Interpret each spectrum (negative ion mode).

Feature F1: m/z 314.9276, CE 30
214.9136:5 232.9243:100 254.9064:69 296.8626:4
Likely inorganic or metal-containing ion. Estimated probability 0.80. Retention 1.3 min.

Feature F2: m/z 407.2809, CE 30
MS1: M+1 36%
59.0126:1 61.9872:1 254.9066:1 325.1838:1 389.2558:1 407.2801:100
Best ion formula, uncertain: C24H39O5-. A better scan would help confirm this. Retention 1.4 min.

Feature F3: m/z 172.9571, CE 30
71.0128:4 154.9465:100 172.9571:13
Likely inorganic or metal-containing ion. Estimated probability 0.80. Retention 1.4 min.

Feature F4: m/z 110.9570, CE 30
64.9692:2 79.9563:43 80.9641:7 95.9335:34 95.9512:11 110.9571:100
Likely inorganic or metal-containing ion. A better scan would help confirm this. Estimated probability 0.77. The spectrum may be mixed. Retention 1.4 min.

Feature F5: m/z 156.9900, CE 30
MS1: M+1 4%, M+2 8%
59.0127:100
Losses from the precursor: H3PO4 to 59.0127. No formula scored well. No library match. Retention 1.4 min.

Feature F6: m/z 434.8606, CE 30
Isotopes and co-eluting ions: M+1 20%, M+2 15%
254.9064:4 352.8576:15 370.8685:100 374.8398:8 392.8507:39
Likely inorganic or metal-containing ion. Estimated probability 0.80. Retention 1.4 min.

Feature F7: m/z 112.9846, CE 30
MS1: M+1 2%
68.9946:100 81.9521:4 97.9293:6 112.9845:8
[M-H]- of C2HF3O2, probably Trifluoroacetic acid, O=C(O)C(F)(F)F. Estimated probability 0.82. Retention 1.4 min.
Candidates for C2HF3O2 [M-H]-, with the chance of each: Trifluoroacetic acid, O=C(O)C(F)(F)F: 0.82 | none of these: 0.18
Peak formulas, by exact mass: 112.9845: C2F3O2- precursor | 68.9946: CF3- (loss of CO2)

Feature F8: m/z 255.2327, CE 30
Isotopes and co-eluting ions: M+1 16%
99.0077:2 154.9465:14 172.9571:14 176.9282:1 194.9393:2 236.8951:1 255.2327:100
Likely formula C16H32O2 ([M-H]-, ion C16H31O2-). Retention 1.4 min.

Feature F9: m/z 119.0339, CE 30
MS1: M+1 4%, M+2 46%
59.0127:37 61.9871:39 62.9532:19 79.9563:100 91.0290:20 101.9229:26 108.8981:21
Losses from the precursor: C2H4O2 to 59.0127. No formula scored well. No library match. Retention 1.4 min.

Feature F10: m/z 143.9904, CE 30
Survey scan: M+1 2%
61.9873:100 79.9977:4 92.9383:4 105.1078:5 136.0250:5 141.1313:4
Reads as salt cluster ion (C2H3NO5Na-). A better scan would help confirm this. Estimated probability 0.92. Retention 1.4 min.

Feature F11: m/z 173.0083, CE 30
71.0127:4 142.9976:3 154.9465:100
Best ion formula, uncertain: C6H5O6-. This spectrum alone may not be enough to confirm it. Much of the strong signal is not assigned to this ion. The spectrum may be mixed. Retention 1.4 min.

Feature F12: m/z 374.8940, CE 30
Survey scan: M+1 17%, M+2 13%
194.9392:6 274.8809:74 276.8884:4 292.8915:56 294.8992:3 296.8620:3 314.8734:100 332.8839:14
Likely inorganic or metal-containing ion. Estimated probability 0.80. Retention 1.4 min.

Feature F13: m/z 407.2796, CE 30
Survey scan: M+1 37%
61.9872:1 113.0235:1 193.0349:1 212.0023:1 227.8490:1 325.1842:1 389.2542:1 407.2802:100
Best ion formula, uncertain: C24H39O5-. A better scan would help confirm this. Retention 1.4 min.

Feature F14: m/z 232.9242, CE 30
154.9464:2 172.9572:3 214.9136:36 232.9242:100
Likely inorganic or metal-containing ion. Estimated probability 0.80. Retention 1.4 min.

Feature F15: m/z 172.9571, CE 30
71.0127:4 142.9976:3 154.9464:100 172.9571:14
Likely inorganic or metal-containing ion. Estimated probability 0.80. Retention 1.4 min.

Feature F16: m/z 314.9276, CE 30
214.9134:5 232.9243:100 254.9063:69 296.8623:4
Likely inorganic or metal-containing ion. Estimated probability 0.80. Retention 1.4 min.

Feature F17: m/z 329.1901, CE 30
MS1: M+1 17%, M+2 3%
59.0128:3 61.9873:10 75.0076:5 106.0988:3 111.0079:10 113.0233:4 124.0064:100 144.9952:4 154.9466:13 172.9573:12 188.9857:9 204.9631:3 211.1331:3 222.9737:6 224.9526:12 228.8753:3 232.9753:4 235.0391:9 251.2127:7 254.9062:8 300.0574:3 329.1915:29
Candidate ion formulas, none certain: C16H29N2O3S-, score 0.12. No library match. Retention 1.4 min.

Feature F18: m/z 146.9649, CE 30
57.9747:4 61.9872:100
Likely inorganic or metal-containing ion. Estimated probability 0.65. Retention 1.4 min.

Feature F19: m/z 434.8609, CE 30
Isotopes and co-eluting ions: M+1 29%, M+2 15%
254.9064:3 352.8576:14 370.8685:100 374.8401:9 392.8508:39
Likely inorganic or metal-containing ion. Estimated probability 0.80. Retention 1.4 min.

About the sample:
Organism or sample type: Mus musculus
MS platform: Thermo Q Exactive HF-X Orbitrap
Study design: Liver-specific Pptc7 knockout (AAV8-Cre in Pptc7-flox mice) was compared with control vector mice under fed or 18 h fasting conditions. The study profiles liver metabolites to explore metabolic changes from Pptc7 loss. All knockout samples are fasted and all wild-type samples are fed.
This injection: method: HILIC negative mode; treatment: fed (control); genotype: wild type; material: Liver; extract: acetonitrile/methanol/water 4/4/2
Data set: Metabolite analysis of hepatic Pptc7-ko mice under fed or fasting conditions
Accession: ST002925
